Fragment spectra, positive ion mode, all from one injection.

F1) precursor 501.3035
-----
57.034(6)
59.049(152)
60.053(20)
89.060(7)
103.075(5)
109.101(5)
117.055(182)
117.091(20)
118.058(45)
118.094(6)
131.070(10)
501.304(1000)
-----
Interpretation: Small ions: 131.070 C6H11O3+, 117.091 C6H13O2+, 117.055 C5H9O3+, 59.049 C3H7O+. Ranked ion formulas (unconfirmed): C24H46NaO9+, score 0.15; C30H45O4S+, score 0.08. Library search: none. It comes off at 16.9 min.

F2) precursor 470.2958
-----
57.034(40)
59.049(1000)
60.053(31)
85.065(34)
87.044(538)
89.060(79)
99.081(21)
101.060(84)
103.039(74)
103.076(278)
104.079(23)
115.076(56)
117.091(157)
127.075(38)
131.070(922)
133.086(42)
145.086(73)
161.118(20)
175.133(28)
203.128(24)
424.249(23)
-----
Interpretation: C21H44NO10+; most likely C21H40O10 as [M+NH4]+. No structure assigned. It comes off at 16.9 min.

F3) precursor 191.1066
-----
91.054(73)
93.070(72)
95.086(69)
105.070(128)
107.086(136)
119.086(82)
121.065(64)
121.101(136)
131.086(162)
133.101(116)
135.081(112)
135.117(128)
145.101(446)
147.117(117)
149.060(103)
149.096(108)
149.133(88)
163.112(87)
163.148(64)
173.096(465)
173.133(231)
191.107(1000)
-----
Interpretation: Mass differences fit H2O to 173.096, CO2 to 147.117, CH2O2 to 145.101, C2H4O2 to 131.086. C12H15O2+; most likely C12H14O2 as [M+H]+. No structure assigned. It comes off at 16.9 min.
Ranked candidates for C12H14O2 [M+H]+: Ligustilide, CCCC=C1OC(=O)C2=C1CCC=C2 (36%) | none of these (64%)

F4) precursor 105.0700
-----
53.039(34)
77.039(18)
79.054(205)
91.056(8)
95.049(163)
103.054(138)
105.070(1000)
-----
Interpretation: Composition C8H9+; not identified further. It comes off at 17.0 min.

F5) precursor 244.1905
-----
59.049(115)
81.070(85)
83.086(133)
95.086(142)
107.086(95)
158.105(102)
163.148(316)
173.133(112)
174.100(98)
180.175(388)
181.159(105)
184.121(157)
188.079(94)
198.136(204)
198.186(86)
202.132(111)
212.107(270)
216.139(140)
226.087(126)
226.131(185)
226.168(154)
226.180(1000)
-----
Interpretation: Mass differences fit H2O to 226.180, CH2O2 + H2O to 180.175. C13H26NO3+; most likely C13H25NO3 as [M+H]+. No structure assigned. It comes off at 17.0 min.

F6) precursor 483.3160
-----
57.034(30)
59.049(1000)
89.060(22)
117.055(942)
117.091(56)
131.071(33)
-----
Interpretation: Tentative composition C23H47O10+. It comes off at 17.0 min.
Ranked candidates for C23H46O10 [M+H]+: CC(CO)OCC(C)OCC(C)OCC(C)OCC(C)OCC(C)OCC(C)OCC(=O)O (in silico) (9%) | CC(O)COC(C)COC(C)COC(C)COC(C)COC(C)COC(C)COCC(=O)O (in silico) (3%) | none of these (88%)

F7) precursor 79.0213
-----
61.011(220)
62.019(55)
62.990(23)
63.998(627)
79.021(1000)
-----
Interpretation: Mass differences fit H2O to 61.011. [M+H]+ of C2H6OS: Dimethyl sulfoxide, C[S+](C)[O-]. It comes off at 17.0 min.
Ranked candidates for C2H6OS [M+H]+: Dimethyl sulfoxide, C[S+](C)[O-] (90%) | none of these (10%)

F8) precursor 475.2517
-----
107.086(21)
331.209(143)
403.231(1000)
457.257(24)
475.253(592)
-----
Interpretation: C21H40NaO10+; most likely C21H40O10 as [M+Na]+. No structure assigned. Class: Carboxylic acids and derivatives. It comes off at 17.0 min.

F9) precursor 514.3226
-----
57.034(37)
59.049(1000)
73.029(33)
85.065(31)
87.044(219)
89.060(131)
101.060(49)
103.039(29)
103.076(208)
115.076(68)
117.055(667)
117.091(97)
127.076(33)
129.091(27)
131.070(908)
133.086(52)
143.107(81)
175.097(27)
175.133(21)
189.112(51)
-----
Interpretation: C23H48NO11+; most likely C23H44O11 as [M+NH4]+. No structure assigned. It comes off at 17.0 min.

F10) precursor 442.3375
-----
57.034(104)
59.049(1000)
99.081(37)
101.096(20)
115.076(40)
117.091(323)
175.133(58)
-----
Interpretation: [M+NH4]+ of C21H44O8, probably PPG (7), CC(O)COC(C)COC(C)COC(C)COC(C)COC(C)COC(C)CO. Class: Organooxygen compounds. It comes off at 17.0 min.
Ranked candidates for C21H44O8 [M+NH4]+: PPG (7), CC(O)COC(C)COC(C)COC(C)COC(C)COC(C)COC(C)CO (86%) | CC(O)COCC(C)OCC(C)OCC(C)OCC(C)OCC(C)OCC(C)O (3%) | none of these (11%)

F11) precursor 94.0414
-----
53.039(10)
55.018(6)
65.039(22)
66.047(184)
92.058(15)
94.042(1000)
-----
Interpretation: Mass differences fit CO to 66.047. Small ions: 65.039 C5H5+, 53.039 C4H5+. No confident formula. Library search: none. It comes off at 17.0 min.

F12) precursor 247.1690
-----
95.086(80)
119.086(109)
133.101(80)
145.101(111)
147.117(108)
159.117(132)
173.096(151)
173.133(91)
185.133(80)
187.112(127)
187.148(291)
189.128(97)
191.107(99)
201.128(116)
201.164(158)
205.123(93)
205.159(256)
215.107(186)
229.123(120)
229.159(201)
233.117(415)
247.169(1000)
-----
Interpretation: Mass differences fit H2O to 229.159, C2H2O to 205.159, CH2O2 to 201.164, C2H4O2 to 187.148. Composition C16H23O2+; not identified further. It comes off at 17.0 min.

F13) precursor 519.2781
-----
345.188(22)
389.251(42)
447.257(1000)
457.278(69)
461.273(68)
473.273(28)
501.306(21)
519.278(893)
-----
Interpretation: Tentative composition C23H44NaO11+. It comes off at 17.1 min.

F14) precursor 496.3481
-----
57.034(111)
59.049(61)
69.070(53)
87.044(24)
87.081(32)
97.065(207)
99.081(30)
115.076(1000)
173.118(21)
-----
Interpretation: Tentative composition C24H50NO9+. It comes off at 17.1 min.
Ranked candidates for C24H46O9 [M+NH4]+: CC(COCC1CO1)OCC(C)OCC(C)OCC(C)OCC(C)OCC(C)OCC1CO1 (34%) | none of these (66%)

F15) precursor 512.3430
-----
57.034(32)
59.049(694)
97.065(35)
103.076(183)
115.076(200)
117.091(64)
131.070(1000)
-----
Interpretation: Tentative composition C24H50NO10+. It comes off at 17.1 min.

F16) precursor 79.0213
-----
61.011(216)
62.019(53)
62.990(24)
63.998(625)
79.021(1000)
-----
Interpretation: Mass differences fit H2O to 61.011. [M+H]+ of C2H6OS: Dimethyl sulfoxide, C[S+](C)[O-]. It comes off at 17.2 min.
Ranked candidates for C2H6OS [M+H]+: Dimethyl sulfoxide, C[S+](C)[O-] (90%) | none of these (10%)

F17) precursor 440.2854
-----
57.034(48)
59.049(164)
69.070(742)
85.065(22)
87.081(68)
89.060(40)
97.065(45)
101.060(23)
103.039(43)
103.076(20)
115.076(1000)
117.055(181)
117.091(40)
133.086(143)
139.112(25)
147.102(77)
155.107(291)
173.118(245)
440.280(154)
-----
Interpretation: Tentative composition C20H42NO9+. It comes off at 17.2 min.

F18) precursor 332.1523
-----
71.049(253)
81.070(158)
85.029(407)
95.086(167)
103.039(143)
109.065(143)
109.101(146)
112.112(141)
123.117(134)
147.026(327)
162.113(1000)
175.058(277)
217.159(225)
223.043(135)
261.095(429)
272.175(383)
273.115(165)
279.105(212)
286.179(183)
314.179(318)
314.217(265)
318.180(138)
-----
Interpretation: Tentative composition C15H26NO5S+. It comes off at 17.2 min.

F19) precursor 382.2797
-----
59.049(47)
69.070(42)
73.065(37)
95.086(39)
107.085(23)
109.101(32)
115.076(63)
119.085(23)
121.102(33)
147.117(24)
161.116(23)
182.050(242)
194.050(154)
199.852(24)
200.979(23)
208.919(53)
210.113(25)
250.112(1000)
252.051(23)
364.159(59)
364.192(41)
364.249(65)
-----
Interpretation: Tentative composition C18H40NO7+. Another ion of the same compound would help confirm this. Much of the strong signal is not assigned to this ion. It comes off at 17.2 min.

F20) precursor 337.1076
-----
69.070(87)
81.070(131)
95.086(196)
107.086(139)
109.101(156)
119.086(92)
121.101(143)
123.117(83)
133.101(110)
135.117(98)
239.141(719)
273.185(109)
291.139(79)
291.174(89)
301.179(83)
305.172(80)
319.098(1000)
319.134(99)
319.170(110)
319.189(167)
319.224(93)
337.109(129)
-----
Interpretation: Mass differences fit H2O to 319.098. Tentative composition C15H22NaO5S+. Another ion of the same compound would help confirm this. It comes off at 17.2 min.

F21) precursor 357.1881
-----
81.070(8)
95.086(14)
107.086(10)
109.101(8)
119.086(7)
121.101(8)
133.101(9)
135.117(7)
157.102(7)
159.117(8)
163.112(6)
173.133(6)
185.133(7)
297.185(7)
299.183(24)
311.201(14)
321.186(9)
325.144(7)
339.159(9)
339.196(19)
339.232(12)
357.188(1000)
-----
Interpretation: Small ions: 159.117 C12H15+, 135.117 C10H15+, 133.101 C10H13+, 121.101 C9H13+, 109.101 C8H13+, 107.086 C8H11+, 95.086 C7H11+, 81.070 C6H9+. No confident formula. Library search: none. It comes off at 17.2 min.

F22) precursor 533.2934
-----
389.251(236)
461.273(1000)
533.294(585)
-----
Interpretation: C24H46NaO11+; most likely C24H46O11 as [M+Na]+. No structure assigned. It comes off at 17.2 min.

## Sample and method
Instrument: Q Exactive HF
Setting: river, Luxembourg monitoring
Material: river surface water
Method: LC-HRMS Q Exactive HF, positive mode
Extract: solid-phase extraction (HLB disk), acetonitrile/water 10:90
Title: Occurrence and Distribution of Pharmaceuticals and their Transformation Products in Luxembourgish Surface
Keywords: non-target screening, MetFrag, open source, cheminformatics, transformation products, HRMS
